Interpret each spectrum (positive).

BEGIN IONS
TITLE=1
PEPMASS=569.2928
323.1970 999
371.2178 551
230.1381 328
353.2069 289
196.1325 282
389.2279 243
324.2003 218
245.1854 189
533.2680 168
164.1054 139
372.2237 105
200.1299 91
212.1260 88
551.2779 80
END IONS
Losses from the precursor: C6H12O6 to 389.2279, C12H20O10 to 245.1854. Formula: undetermined. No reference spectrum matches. tR 113 s.

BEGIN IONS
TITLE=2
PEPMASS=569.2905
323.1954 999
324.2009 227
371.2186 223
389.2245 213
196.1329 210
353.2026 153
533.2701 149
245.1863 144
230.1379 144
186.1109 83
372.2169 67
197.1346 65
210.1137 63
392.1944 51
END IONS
Losses from the precursor: 2 H2O to 533.2701, C6H12O6 to 389.2245, C12H20O10 to 245.1863. Formula: undetermined. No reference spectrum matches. tR 148 s.

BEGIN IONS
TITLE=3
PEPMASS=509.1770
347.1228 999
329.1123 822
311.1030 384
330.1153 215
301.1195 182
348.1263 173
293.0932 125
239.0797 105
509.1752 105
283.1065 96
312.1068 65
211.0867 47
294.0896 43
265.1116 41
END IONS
Losses from the precursor: C6H10O5 to 347.1228, C6H12O6 to 329.1123. Formula: undetermined. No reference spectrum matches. tR 152 s.

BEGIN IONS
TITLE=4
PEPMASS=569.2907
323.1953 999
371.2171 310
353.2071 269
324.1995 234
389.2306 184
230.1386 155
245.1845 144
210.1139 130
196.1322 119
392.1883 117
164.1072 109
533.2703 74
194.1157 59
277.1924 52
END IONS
Losses from the precursor: C6H12O6 to 389.2306, C12H20O10 to 245.1845. Formula: undetermined. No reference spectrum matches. tR 162 s.

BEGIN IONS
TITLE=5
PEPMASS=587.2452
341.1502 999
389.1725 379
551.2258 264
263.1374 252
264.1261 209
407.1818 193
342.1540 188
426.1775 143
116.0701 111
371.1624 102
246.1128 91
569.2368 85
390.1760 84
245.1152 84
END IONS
Tentative composition C26H39N2O13+. Confidence 0.61. tR 165 s.
Assigned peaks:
  116.0701 C5H10NO2+
  246.1128 C14H16NO3+
  263.1374 C14H19N2O3+
  264.1261 C17H16N2O+•
  407.1818 C20H27N2O7+ (C6H12O6 lost)
  426.1775 C20H28NO9+ (C6H11NO4 lost)
  551.2258 C26H35N2O11+ (2 H2O lost)
  569.2368 C26H37N2O12+ (H2O lost)

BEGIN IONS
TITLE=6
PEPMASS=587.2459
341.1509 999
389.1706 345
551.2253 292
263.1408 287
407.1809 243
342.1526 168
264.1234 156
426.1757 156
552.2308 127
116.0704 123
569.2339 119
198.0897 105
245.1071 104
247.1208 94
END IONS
Tentative composition C26H39N2O13+. Confidence 0.61. tR 167 s.
Assigned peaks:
  116.0704 C5H10NO2+
  198.0897 C10H14O4+•
  245.1071 C17H13N2+
  263.1408 C14H19N2O3+
  264.1234 C14H18NO4+
  389.1706 C20H25N2O6+ (C6H14O7 lost)
  407.1809 C20H27N2O7+ (C6H12O6 lost)
  426.1757 C20H28NO9+ (C6H11NO4 lost)
  551.2253 C26H35N2O11+ (2 H2O lost)
  569.2339 C26H37N2O12+ (H2O lost)

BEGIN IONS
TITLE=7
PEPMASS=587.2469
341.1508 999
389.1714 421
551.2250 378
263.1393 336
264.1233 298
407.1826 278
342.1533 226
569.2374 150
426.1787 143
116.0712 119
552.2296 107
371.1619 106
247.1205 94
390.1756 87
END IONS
Tentative composition C26H39N2O13+. Confidence 0.61. tR 181 s.
Assigned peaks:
  116.0712 C5H10NO2+
  263.1393 C14H19N2O3+
  264.1233 C14H18NO4+
  389.1714 C20H25N2O6+ (C6H14O7 lost)
  407.1826 C20H27N2O7+ (C6H12O6 lost)
  551.2250 C26H35N2O11+ (2 H2O lost)
  569.2374 C26H37N2O12+ (H2O lost)

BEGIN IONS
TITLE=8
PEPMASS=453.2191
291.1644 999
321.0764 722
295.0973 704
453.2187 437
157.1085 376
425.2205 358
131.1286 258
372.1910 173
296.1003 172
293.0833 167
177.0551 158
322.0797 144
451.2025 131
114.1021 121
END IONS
Losses from the precursor: C6H10O5 to 291.1644. Fragments with one fitting formula: 131.1286 C5H15N4+. Formula: undetermined. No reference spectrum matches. tR 190 s.

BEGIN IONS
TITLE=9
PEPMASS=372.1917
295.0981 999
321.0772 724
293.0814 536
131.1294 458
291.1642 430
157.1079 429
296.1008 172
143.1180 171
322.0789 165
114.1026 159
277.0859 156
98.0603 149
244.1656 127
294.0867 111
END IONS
Fragments with one fitting formula: 131.1294 C5H15N4+. Formula: undetermined. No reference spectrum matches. tR 191 s.

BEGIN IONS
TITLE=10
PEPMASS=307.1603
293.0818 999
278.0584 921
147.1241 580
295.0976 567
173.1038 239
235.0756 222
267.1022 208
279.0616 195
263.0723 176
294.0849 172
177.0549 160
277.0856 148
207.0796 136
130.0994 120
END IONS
Likely metal adduct ion. Confidence 0.56. tR 193 s.

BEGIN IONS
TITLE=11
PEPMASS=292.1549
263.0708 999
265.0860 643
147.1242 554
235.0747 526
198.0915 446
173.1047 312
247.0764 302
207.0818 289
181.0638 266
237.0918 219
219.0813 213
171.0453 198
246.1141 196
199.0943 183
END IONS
Tentative composition C16H22NO4+. A better scan would help confirm this. Some main peaks are unassigned, so the spectrum may be mixed. tR 196 s.

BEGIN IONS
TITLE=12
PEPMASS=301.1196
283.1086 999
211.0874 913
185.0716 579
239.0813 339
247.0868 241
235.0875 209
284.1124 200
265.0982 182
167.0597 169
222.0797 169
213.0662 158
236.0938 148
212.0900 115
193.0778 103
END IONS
Tentatively 3,4,5-trihydroxy-1-(9H-pyrido[3,4-b]indol-1-yl)pentan-1-one, O=C(CC(O)C(O)CO)c1nccc2c1[nH]c1ccccc12 (C16H16N2O4, [M+H]+). Confidence 0.53. tR 197 s.
Candidates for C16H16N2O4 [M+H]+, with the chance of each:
  3,4,5-trihydroxy-1-(9H-pyrido[3,4-b]indol-1-yl)pentan-1-one, O=C(CC(O)C(O)CO)c1nccc2c1[nH]c1ccccc12: 0.53
  other: 0.47
Assigned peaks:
  167.0597 C11H7N2+ (C5H10O4 lost)
  185.0716 C11H9N2O+ (C5H8O3 lost)
  211.0874 C13H11N2O+ (C3H6O3 lost)
  213.0662 C12H9N2O2+ (C4H8O2 lost)
  222.0797 C14H10N2O+•
  235.0875 C15H11N2O+ (CH6O3 lost)
  236.0938 C15H12N2O+•
  239.0813 C14H11N2O2+ (C2H6O2 lost)
  247.0868 C16H11N2O+ (3 H2O lost)
  265.0982 C16H13N2O2+ (2 H2O lost)
  283.1086 C16H15N2O3+ (H2O lost)

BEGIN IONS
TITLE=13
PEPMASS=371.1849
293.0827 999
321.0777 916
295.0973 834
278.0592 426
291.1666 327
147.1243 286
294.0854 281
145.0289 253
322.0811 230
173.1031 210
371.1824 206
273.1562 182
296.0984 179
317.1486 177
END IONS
Fragments with one fitting formula: 147.1243 C5H15N4O+. Formula: undetermined. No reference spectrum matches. tR 202 s.

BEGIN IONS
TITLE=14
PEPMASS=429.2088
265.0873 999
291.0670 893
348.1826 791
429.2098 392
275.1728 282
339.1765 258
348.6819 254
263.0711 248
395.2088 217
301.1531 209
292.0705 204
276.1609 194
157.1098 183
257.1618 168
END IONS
Tentative composition C19H34NaO9+. A better scan would help confirm this. tR 203 s.

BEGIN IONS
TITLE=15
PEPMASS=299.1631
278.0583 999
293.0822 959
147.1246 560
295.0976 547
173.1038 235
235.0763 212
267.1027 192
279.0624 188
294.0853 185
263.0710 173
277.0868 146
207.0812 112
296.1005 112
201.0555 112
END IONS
Fragments with one fitting formula: 147.1246 C5H15N4O+. Formula: undetermined. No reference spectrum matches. tR 204 s.

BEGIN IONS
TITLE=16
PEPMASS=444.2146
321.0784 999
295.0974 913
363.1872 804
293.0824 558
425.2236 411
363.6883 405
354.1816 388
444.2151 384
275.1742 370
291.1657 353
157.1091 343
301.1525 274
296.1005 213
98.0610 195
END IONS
Fragments with one fitting formula: 98.0610 C5H8NO+. Formula: undetermined. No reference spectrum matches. tR 204 s.

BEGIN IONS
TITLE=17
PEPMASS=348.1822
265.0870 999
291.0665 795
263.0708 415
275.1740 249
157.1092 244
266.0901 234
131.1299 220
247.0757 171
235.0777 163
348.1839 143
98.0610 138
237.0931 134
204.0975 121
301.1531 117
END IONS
Fragments with one fitting formula: 131.1299 C5H15N4+, 98.0610 C5H8NO+. Formula: undetermined. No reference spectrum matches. tR 205 s.

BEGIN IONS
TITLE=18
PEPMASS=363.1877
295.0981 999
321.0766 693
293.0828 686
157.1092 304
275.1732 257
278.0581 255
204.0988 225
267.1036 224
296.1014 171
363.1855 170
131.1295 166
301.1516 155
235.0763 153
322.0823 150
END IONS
Fragments with one fitting formula: 131.1295 C5H15N4+. Formula: undetermined. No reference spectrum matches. tR 205 s.

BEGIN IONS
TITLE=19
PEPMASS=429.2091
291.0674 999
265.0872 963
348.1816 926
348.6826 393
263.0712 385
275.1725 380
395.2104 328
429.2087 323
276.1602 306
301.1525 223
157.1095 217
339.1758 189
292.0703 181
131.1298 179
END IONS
Tentative composition C19H34NaO9+. A better scan would help confirm this. tR 206 s.

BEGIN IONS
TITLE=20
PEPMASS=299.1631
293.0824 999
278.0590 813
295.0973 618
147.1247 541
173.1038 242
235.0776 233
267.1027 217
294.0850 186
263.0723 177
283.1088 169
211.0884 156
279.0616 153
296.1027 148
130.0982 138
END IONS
Fragments with one fitting formula: 147.1247 C5H15N4O+. Formula: undetermined. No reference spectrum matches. tR 206 s.

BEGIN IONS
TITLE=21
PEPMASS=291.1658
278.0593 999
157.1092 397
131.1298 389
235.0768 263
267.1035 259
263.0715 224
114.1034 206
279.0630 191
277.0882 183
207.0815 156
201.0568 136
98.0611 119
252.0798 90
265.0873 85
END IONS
Fragments with one fitting formula: 131.1298 C5H15N4+, 98.0611 C5H8NO+. Formula: undetermined. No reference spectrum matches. tR 209 s.

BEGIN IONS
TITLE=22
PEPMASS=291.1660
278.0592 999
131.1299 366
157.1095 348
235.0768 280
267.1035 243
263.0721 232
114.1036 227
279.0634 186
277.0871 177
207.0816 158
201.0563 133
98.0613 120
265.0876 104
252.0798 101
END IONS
Fragments with one fitting formula: 131.1299 C5H15N4+, 98.0613 C5H8NO+. Formula: undetermined. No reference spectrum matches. tR 210 s.

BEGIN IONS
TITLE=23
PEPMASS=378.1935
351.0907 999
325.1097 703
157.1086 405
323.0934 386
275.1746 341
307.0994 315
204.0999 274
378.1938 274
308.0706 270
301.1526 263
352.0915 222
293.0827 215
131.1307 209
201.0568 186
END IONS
Likely metal adduct ion. Confidence 0.61. tR 211 s.

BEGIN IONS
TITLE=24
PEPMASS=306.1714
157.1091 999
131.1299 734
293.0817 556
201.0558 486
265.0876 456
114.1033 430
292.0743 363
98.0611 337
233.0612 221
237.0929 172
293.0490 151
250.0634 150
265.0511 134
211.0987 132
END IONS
Fragments with one fitting formula: 131.1299 C5H15N4+, 98.0611 C5H8NO+. Formula: undetermined. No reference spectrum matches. tR 214 s.

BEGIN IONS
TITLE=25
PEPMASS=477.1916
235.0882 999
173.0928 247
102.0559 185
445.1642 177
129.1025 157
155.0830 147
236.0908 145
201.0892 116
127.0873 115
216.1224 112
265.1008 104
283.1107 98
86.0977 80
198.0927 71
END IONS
Losses from the precursor: CH4O to 445.1642. Fragments with one fitting formula: 127.0873 C6H11N2O+, 102.0559 C4H8NO2+. Formula: undetermined. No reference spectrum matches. tR 214 s.

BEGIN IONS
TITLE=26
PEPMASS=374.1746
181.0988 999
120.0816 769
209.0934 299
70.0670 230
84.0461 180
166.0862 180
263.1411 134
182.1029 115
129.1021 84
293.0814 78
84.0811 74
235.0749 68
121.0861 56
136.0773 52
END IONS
Fragments with one fitting formula: 120.0816 C8H10N+, 84.0811 C5H10N+. Formula: undetermined. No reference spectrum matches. tR 220 s.

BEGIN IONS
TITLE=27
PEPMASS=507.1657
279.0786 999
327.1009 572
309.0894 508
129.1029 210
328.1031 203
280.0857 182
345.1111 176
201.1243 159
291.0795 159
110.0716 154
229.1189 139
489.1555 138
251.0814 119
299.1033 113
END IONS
Losses from the precursor: H2O to 489.1555, C6H10O5 to 345.1111, C6H12O6 to 327.1009. Fragments with one fitting formula: 129.1029 C6H13N2O+. Formula candidates: C29H23N4O5+ (score 0.11, explains 94%). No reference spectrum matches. tR 228 s.

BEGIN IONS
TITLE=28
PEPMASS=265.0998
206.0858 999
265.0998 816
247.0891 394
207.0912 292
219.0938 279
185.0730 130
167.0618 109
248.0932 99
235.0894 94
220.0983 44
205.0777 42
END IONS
Losses from the precursor: H2O to 247.0891, CH2O2 to 219.0938. Formula candidates: C15H18ClO2+ (score 0.27, explains 67%); C14H18O3P+ (score 0.10, explains 67%). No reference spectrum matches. tR 237 s.

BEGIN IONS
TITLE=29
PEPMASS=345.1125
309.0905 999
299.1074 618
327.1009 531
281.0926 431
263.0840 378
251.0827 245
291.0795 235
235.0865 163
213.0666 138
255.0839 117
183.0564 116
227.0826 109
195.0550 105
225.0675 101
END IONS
Losses from the precursor: H2O to 327.1009, 2 H2O to 309.0905, CH2O2 to 299.1074, 3 H2O to 291.0795. Formula: undetermined. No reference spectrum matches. tR 248 s.

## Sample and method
Source given for the study: food metagenome
Mass spectrometer: maXis
Sample: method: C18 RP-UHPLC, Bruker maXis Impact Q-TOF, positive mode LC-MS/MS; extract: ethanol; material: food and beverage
Project: Global Foodomics dataset 3500
